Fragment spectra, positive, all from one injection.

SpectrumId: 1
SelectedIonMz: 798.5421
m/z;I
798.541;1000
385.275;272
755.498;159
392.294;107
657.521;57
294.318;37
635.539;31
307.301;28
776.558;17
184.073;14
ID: Ion formula probably C47H77NO7P+. Likely class: Glycerophospholipids. Retention 7.2 min.
Peaks: 798.541 = C47H77NO7P+ (precursor); 755.498 = C45H72O7P+ (loss of C2H5N); 635.539 = C43H71O3+ (loss of C4H6NO4P); 385.275 = C25H37O3+; 307.301 = C21H39O+

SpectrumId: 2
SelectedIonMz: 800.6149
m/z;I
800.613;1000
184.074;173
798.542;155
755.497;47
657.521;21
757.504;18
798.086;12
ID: Ion formula probably C45H87NO8P+. Retention 7.2 min.

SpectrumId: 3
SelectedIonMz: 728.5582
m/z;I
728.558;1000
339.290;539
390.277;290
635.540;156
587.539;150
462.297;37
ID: Tentatively the lipid PE O-36:3 (C41H78NO7P, [M+H]+). Retention 7.2 min.
Peaks: 728.558 = C41H79NO7P+ (precursor); 587.539 = C39H71O3+ (loss of C2H8NO4P); 462.297 = C23H45NO6P+; 339.290 = C21H39O3+

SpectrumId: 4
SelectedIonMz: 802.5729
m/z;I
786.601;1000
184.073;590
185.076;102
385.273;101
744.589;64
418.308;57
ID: Composition C47H81NO7P+; not identified further. This scan alone may not settle the call. Retention 7.3 min.

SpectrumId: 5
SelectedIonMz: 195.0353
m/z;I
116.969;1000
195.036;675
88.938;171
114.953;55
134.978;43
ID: Likely inorganic or metal-containing ion. Retention 7.3 min.

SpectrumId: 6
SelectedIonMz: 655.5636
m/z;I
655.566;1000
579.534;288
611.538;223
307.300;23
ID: Likely inorganic or metal-containing ion. Retention 7.3 min.

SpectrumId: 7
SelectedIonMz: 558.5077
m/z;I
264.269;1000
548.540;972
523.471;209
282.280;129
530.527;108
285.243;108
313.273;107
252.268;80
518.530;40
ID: Ion formula probably C33H68NO5+. Likely class: Glycerolipids. This scan alone may not settle the call. Retention 7.4 min.
Peaks: 523.471 = C33H63O4+ (loss of H2O + NH3); 313.273 = C19H37O3+; 285.243 = C17H33O3+; 282.280 = C18H36NO+; 264.269 = C18H34N+; 252.268 = C17H34N+

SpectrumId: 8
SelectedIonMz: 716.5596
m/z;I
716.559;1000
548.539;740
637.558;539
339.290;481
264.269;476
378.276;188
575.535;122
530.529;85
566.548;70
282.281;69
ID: Ion formula probably C40H79NO7P+. Likely class: Glycerophospholipids. Retention 7.4 min.
Peaks: 716.559 = C40H79NO7P+ (precursor); 566.548 = C36H72NO3+ (loss of C4H7O4P); 548.539 = C36H70NO2+ (loss of C4H9O5P); 530.529 = C36H68NO+ (loss of C4H11O6P); 378.276 = C19H41NO4P+; 339.290 = C21H39O3+; 282.281 = C18H36NO+; 264.269 = C18H34N+

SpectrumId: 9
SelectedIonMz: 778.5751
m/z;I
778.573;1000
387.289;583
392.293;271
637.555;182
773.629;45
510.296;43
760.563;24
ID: Tentatively the lipid PE O-40:6 (C45H80NO7P, [M+H]+). Retention 7.4 min.
Peaks: 778.573 = C45H81NO7P+ (precursor); 760.563 = C45H79NO6P+ (loss of H2O); 637.555 = C43H73O3+ (loss of C2H8NO4P); 510.296 = C27H45NO6P+; 392.293 = C20H43NO4P+; 387.289 = C25H39O3+

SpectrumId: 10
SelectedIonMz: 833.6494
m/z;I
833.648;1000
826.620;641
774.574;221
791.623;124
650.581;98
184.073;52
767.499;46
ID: Ion formula probably C47H91N2NaO6P+. This scan alone may not settle the call. Retention 7.4 min.

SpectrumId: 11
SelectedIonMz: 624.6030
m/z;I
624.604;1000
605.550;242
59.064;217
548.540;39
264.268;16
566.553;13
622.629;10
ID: Likely inorganic or metal-containing ion. This scan alone may not settle the call. Retention 7.4 min.

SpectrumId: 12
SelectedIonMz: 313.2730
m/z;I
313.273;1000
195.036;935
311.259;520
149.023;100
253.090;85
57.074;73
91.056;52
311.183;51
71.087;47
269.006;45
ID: Ion formula probably C19H37O3+. May be an in-source fragment. Retention 7.4 min.

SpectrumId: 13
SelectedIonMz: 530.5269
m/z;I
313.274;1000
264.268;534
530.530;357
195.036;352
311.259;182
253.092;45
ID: Ion formula probably C36H68NO+. This scan alone may not settle the call. Some main peaks are unassigned, so the spectrum may be mixed. Retention 7.4 min.

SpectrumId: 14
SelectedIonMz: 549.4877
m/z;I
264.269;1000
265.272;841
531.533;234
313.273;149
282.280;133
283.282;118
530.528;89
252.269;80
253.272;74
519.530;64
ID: Composition C35H65O4+; not identified further. Another ion of the same compound would help confirm this. Retention 7.4 min.

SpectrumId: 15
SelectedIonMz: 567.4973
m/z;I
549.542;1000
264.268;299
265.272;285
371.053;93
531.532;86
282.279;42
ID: Composition C35H67O5+; not identified further. Some main peaks are unassigned, so the spectrum may be mixed. Retention 7.4 min.

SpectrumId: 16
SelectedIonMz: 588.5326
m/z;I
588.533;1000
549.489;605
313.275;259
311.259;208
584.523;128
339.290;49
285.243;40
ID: Tentative formulas, best first: C38H70NO3+ (score 0.42, explains 72%). Retention 7.5 min.

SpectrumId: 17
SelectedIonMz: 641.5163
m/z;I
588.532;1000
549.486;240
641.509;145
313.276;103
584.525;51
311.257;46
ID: Ion formula probably C41H69O5+. This scan alone may not settle the call. Some main peaks are unassigned, so the spectrum may be mixed. Retention 7.5 min.

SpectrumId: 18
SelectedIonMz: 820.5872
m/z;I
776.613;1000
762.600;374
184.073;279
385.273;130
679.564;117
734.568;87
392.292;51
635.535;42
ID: Ion formula probably C47H83NO8P+. Retention 7.5 min.

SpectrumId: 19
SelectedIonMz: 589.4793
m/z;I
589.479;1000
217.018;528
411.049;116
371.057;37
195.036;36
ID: Composition C35H66NaO5+; not identified further. Another ion of the same compound would help confirm this. Retention 7.5 min.

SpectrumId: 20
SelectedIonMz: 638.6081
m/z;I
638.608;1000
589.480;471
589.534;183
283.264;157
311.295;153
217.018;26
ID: Ion formula probably C40H80NO4+. This scan alone may not settle the call. Retention 7.5 min.

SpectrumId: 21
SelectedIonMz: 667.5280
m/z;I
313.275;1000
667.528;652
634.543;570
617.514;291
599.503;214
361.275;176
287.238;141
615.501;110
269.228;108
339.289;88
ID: Ion formula probably C43H71O5+. Retention 7.5 min.
Peaks: 667.528 = C43H71O5+ (precursor); 617.514 = C39H69O5+ (loss of C4H2); 615.501 = C39H67O5+ (loss of C4H4); 599.503 = C39H67O4+ (loss of C4H4O); 361.275 = C23H37O3+; 339.289 = C21H39O3+; 313.275 = C19H37O3+; 287.238 = C20H31O+; 269.228 = C20H29+

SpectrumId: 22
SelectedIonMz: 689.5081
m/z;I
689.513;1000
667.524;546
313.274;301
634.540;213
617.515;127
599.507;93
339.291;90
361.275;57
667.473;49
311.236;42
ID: Ion formula probably C43H70NaO5+. Another ion of the same compound would help confirm this. Retention 7.5 min.

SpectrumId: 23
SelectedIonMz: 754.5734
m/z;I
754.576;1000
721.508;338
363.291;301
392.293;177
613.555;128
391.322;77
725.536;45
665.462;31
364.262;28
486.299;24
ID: Composition C43H81NO7P+; not identified further. Likely class: Glycerophospholipids. Retention 7.5 min.
Peaks: 754.576 = C43H81NO7P+ (precursor); 725.536 = C41H76NO7P+•; 613.555 = C41H73O3+ (loss of C2H8NO4P); 486.299 = C25H45NO6P+; 391.322 = C25H43O3+; 363.291 = C23H39O3+

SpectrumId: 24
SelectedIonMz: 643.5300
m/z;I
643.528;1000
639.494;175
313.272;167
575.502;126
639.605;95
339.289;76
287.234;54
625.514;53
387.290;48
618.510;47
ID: Composition C41H71O5+; not identified further. This scan alone may not settle the call. Retention 7.6 min.

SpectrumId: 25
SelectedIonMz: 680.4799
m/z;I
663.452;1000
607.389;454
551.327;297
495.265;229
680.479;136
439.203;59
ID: Likely Tris(2,4-di-tert-butylphenyl)phosphate, CC(C)(C)c1ccc(OP(=O)(Oc2ccc(C(C)(C)C)cc2C(C)(C)C)Oc2ccc(C(C)(C)C)cc2C(C)(C)C)c(C(C)(C)C)c1 (C42H63O4P, [M+NH4]+). Likely class: Organic phosphoric acids and derivatives. Retention 7.6 min.
Peaks: 680.479 = C42H67NO4P+ (precursor); 663.452 = C42H64O4P+ (loss of NH3); 607.389 = C38H56O4P+ (loss of C4H11N); 551.327 = C34H48O4P+ (loss of C8H19N); 495.265 = C30H40O4P+ (loss of C12H27N); 439.203 = C26H32O4P+
Chance of each structure for C42H63O4P [M+NH4]+: 0.73 Tris(2,4-di-tert-butylphenyl)phosphate, CC(C)(C)c1ccc(OP(=O)(Oc2ccc(C(C)(C)C)cc2C(C)(C)C)Oc2ccc(C(C)(C)C)cc2C(C)(C)C)c(C(C)(C)C)c1; 0.04 tris(3,5-ditert-butylphenyl) phosphate, CC(C)(C)c1cc(OP(=O)(Oc2cc(C(C)(C)C)cc(C(C)(C)C)c2)Oc2cc(C(C)(C)C)cc(C(C)(C)C)c2)cc(C(C)(C)C)c1; 0.23 other

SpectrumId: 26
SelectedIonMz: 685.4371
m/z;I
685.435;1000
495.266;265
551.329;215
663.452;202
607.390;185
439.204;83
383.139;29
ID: Tentatively Tris(2,4-di-tert-butylphenyl)phosphate, CC(C)(C)c1ccc(OP(=O)(Oc2ccc(C(C)(C)C)cc2C(C)(C)C)Oc2ccc(C(C)(C)C)cc2C(C)(C)C)c(C(C)(C)C)c1 (C42H63O4P, [M+Na]+). Likely class: Organic phosphoric acids and derivatives. Retention 7.6 min.
Peaks: 685.435 = C42H63NaO4P+ (precursor); 439.204 = C26H32O4P+
Chance of each structure for C42H63O4P [M+Na]+: 0.63 Tris(2,4-di-tert-butylphenyl)phosphate, CC(C)(C)c1ccc(OP(=O)(Oc2ccc(C(C)(C)C)cc2C(C)(C)C)Oc2ccc(C(C)(C)C)cc2C(C)(C)C)c(C(C)(C)C)c1; 0.05 tris(3,5-ditert-butylphenyl) phosphate, CC(C)(C)c1cc(OP(=O)(Oc2cc(C(C)(C)C)cc(C(C)(C)C)c2)Oc2cc(C(C)(C)C)cc(C(C)(C)C)c2)cc(C(C)(C)C)c1; 0.32 other

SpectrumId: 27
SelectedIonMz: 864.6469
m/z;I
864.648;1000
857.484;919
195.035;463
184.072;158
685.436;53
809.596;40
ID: Ion formula probably C50H91NO8P+. Retention 7.6 min.

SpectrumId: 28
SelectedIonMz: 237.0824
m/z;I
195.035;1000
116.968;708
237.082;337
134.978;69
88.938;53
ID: Reads as calcium adduct ion (CaC8H21O3S+). Retention 7.6 min.

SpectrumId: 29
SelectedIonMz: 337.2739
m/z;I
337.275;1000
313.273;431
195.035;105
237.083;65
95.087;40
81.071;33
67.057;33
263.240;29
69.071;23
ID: Ion formula probably C21H37O3+. May be an in-source fragment. Retention 7.6 min.

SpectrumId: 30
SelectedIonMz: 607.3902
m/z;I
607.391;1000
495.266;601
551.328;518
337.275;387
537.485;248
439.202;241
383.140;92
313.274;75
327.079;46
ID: Ion formula probably C38H56O4P+. This scan alone may not settle the call. Retention 7.6 min.
Peaks: 607.391 = C38H56O4P+ (precursor); 551.328 = C34H48O4P+ (loss of C4H8); 495.266 = C30H40O4P+ (loss of C8H16); 439.202 = C26H32O4P+ (loss of C12H24); 383.140 = C22H24O4P+

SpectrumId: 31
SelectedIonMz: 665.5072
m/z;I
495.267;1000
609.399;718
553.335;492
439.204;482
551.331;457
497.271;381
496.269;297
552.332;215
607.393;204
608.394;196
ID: Ion formula probably C41H70NaO5+. Another ion of the same compound would help confirm this. Some main peaks are unassigned, so the spectrum may be mixed. Retention 7.6 min.

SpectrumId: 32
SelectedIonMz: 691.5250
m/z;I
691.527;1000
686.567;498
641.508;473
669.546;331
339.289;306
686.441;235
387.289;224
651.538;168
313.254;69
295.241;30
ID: Ion formula probably C43H72NaO5+. Another ion of the same compound would help confirm this. Retention 7.7 min.

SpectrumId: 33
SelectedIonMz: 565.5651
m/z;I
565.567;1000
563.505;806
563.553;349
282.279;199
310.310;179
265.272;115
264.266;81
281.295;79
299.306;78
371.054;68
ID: Ion formula probably C36H73N2O2+. This spectrum alone may not be enough to confirm it. Retention 7.7 min.

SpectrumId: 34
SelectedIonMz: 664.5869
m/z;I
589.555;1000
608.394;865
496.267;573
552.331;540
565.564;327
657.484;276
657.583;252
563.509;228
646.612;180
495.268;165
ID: Ion formula probably C41H78NO5+. Retention 7.7 min.

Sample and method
Source: Rattus norvegicus
Preparation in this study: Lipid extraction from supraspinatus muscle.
Health: rotator cuff tear
Time: 30 days after surgery
Material: supraspinatus muscle
Setting: left shoulder
Title: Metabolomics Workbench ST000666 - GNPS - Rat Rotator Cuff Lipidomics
